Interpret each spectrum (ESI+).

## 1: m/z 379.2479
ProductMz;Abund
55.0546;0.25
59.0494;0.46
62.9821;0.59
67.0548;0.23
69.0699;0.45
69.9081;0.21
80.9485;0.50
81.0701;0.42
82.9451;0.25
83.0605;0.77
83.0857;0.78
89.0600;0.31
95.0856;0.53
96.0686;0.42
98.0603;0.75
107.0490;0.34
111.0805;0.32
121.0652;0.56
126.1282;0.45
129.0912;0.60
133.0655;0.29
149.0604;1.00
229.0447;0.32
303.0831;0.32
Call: Low-mass fragments fit 129.0912 C7H13O2+, 126.1282 C8H16N+, 121.0652 C8H9O+, 111.0805 C7H11O+, 107.0490 C7H7O+, 98.0603 C5H8NO+, 95.0856 C7H11+, 89.0600 C4H9O2+, 83.0857 C6H11+, 83.0605 C4H7N2+, 81.0701 C6H9+, 69.0699 C5H9+, 67.0548 C5H7+, 59.0494 C3H7O+, 55.0546 C4H7+. RT = 874 s

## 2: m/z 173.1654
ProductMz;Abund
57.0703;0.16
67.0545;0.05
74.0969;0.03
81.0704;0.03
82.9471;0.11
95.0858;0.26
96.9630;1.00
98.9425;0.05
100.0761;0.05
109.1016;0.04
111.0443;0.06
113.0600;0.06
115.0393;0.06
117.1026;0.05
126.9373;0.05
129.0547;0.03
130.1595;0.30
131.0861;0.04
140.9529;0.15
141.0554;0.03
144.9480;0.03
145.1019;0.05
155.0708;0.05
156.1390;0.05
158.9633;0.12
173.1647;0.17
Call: Likely formula C9H20N2O ([M+H]+, ion C9H21N2O+). RT = 875 s

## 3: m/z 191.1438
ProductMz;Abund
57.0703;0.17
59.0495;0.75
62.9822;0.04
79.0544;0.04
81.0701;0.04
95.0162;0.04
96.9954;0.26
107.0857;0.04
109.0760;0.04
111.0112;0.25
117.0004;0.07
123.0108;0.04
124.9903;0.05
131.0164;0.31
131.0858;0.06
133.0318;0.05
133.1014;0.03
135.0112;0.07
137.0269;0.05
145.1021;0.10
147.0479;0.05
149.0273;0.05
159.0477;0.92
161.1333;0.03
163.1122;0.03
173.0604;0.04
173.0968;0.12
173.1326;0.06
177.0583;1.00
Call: Tentative composition C13H19O+. Some main peaks are unassigned, so the spectrum may be mixed. RT = 875 s

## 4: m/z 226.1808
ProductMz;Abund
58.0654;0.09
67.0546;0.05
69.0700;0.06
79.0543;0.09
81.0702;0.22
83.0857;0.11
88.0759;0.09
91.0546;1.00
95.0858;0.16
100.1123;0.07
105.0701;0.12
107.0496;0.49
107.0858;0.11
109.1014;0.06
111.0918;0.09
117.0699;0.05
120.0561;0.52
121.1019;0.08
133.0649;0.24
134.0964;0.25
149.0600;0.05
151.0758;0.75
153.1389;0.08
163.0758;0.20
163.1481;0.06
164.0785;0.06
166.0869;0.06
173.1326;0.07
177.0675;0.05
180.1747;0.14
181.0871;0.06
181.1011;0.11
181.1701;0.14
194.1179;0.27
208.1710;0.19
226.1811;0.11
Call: Likely formula C13H23NO2 ([M+H]+, ion C13H24NO2+). RT = 876 s.
Peak formulas, by exact mass: 58.0654: C3H8N+ | 67.0546: C5H7+ | 69.0700: C5H9+ | 79.0543: C6H7+ | 81.0702: C6H9+ | 83.0857: C6H11+ | 88.0759: C4H10NO+ | 91.0546: C7H7+ | 95.0858: C7H11+ | 100.1123: C6H14N+ | 105.0701: C8H9+ | 107.0496: C7H7O+ | 107.0858: C8H11+ | 109.1014: C8H13+ | 117.0699: C9H9+ | 121.1019: C9H13+ | 163.1481: C12H19+ (loss of CH5NO2) | 173.1326: C13H17+ (loss of 2 H2O + NH3) | 180.1747: C12H22N+ (loss of CH2O2) | 208.1710: C13H22NO+ (loss of H2O) | 226.1811: precursor

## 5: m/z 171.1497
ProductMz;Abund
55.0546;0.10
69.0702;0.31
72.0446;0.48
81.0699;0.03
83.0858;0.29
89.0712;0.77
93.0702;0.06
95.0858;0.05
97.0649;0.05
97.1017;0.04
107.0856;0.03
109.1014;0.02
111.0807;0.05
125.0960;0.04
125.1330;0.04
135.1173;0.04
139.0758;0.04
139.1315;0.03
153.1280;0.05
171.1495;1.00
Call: [M+H]+ of C9H18N2O; best candidate, uncertain: 3-Cyclohexyl-1,1-dimethylurea, CN(C)C(=O)NC1CCCCC1. RT = 876 s.
Possible structures for C9H18N2O [M+H]+ (probability): 3-Cyclohexyl-1,1-dimethylurea, CN(C)C(=O)NC1CCCCC1: 60% | something else: 40%
Peak formulas, by exact mass: 55.0546: C4H7+ | 69.0702: C5H9+ | 72.0446: C3H6NO+ (loss of C6H13N) | 83.0858: C6H11+ (loss of C3H8N2O) | 89.0712: C3H9N2O+ (loss of C6H10) | 93.0702: C7H9+ (loss of C2H10N2O) | 95.0858: C7H11+ (loss of C2H8N2O) | 97.0649: C6H9O+ (loss of C3H10N2) | 97.1017: C7H13+ (loss of C2H6N2O) | 107.0856: C8H11+ (loss of CH8N2O) | 111.0807: C7H11O+ (loss of C2H8N2) | 125.0960: C8H13O+ (loss of CH6N2) | 171.1495: precursor

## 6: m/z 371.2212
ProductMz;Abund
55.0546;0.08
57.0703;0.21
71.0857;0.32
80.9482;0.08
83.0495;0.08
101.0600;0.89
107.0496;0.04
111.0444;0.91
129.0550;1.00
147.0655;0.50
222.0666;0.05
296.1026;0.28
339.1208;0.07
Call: Tentative composition C19H27N6O2+. This scan alone may not settle the call. RT = 878 s.
Possible structures for C19H26N6O2 [M+H]+ (probability): CN(C)NC(=O)Nc1ccc(Cc2ccc(NC(=O)NN(C)C)cc2)cc1: 28% | something else: 72%
Peak formulas, by exact mass: 55.0546: C4H7+ | 57.0703: C4H9+ | 71.0857: C5H11+ | 83.0495: C5H7O+ | 101.0600: C5H9O2+ | 107.0496: C7H7O+ | 111.0444: C6H7O2+

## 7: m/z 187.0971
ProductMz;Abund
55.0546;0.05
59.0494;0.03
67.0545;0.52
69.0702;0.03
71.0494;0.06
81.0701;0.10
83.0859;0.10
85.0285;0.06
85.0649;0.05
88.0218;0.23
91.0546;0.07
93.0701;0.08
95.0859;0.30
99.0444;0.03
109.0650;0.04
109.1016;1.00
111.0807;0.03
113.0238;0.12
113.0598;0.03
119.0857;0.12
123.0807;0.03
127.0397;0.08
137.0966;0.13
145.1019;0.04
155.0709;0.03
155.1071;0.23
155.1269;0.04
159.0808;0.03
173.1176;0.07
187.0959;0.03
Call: Likely formula C9H14O4 ([M+H]+, ion C9H15O4+). RT = 879 s.
Peak formulas, by exact mass: 55.0546: C4H7+ | 67.0545: C5H7+ | 71.0494: C4H7O+ | 81.0701: C6H9+ | 83.0859: C6H11+ | 85.0285: C4H5O2+ | 85.0649: C5H9O+ | 91.0546: C7H7+ (loss of C2H8O4) | 93.0701: C7H9+ (loss of C2H6O4) | 95.0859: C7H11+ (loss of C2H4O4) | 109.0650: C7H9O+ (loss of C2H6O3) | 109.1016: C8H13+ (loss of CH2O4) | 113.0238: C5H5O3+ (loss of C4H10O) | 127.0397: C6H7O3+ (loss of C3H8O) | 187.0959: precursor

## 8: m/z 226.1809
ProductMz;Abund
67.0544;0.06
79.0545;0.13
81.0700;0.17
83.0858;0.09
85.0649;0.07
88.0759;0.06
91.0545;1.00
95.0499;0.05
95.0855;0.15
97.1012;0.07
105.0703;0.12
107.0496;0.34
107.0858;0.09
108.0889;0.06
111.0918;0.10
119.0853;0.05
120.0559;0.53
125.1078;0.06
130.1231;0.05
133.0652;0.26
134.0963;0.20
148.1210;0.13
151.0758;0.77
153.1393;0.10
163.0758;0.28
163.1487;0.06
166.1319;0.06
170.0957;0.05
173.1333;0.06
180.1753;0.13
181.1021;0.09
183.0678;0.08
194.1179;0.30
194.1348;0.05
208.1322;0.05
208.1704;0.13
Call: Likely formula C13H23NO2 ([M+H]+, ion C13H24NO2+). RT = 880 s

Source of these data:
Acquired on: Q Exactive
Preparation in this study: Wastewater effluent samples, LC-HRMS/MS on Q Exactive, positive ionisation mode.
Sample: method: positive mode LC-MS/MS Q Exactive; material: wastewater effluent
Study: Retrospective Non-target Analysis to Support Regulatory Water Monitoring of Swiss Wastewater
